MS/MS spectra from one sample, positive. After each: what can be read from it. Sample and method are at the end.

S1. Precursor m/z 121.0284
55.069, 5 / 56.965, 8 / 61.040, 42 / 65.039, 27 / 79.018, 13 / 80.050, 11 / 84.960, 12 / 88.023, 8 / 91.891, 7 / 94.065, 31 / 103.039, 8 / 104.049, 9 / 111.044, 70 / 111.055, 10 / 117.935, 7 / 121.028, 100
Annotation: Composition C7H5O2+; not identified further. This ion alone may not settle the call. Observed at 53 s.

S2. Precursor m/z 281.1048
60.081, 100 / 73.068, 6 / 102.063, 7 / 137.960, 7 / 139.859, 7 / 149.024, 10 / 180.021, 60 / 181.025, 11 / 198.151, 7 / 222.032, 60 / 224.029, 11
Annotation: C14H18ClN2O2+; most likely C14H18ClN2O2 as [M]+. No structure assigned. Estimated probability 0.81. Observed at 84 s.
Peaks:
- 60.081 C3H10N+
- 180.021 C9H7ClNO+
- 222.032 C11H9ClNO2+ (C3H9N lost)
Structure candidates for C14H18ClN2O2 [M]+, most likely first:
- C[N+](C)(C)C(Cc1c[nH]c2ccc(Cl)cc12)C(=O)O (in silico), p=0.07
- C[N+](C)(C)C(Cc1c[nH]c2c(Cl)cccc12)C(=O)O (in silico), p=0.05
- other, p=0.88

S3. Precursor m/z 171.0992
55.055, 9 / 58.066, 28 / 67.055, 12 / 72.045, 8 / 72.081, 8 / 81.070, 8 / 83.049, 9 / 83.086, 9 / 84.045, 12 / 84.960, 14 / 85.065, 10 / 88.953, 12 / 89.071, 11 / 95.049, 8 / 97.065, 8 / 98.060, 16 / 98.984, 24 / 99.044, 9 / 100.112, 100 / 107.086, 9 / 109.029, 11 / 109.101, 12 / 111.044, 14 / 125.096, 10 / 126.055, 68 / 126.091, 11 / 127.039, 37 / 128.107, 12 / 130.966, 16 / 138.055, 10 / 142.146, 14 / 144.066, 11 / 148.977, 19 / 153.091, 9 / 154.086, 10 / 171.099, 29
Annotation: Composition C7H16NaO3+; not identified further. This ion alone may not settle the call. Some main peaks are unassigned, so the spectrum may be mixed. Observed at 74 s.

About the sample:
Sample origin: Homo sapiens
Mass spectrometer: Q Exactive
Material: human milk
Keywords: Human milk, Breastmilk
MassIVE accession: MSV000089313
